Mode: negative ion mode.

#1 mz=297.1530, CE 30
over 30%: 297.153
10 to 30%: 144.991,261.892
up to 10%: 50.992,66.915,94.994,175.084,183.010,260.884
Best ion formula, uncertain: C16H25O3S-. Elutes at 3361 s.

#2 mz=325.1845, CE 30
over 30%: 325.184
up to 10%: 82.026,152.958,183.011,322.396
Best ion formula, uncertain: C18H29O3S-. Elutes at 3363 s.

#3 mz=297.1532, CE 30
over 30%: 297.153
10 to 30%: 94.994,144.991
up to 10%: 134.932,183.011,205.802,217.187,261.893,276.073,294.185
Best ion formula, uncertain: C16H25O3S-. Elutes at 3241 s.

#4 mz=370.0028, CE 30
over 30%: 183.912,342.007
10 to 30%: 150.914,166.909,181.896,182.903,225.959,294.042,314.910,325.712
Reads as inorganic or metal-containing ion. Elutes at 3349 s.

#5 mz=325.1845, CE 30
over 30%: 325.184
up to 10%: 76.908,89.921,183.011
Best ion formula, uncertain: C18H29O3S-. Elutes at 3263 s.

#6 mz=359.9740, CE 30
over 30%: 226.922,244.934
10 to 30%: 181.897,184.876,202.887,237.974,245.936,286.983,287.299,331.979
Reads as inorganic or metal-containing ion. Elutes at 3393 s.

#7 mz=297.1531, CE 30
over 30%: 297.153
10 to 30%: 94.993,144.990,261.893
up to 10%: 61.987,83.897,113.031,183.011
Best ion formula, uncertain: C16H25O3S-. Elutes at 3326 s.

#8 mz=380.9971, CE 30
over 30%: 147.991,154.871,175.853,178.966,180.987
Reads as inorganic or metal-containing ion. Elutes at 3257 s.

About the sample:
Organism listed for the study: Reticulitermes speratus
Instrument: Q Exactive
Sample metadata: organism: Reticulitermes speratus; tissue: Queen food; isolate: QF_MT552
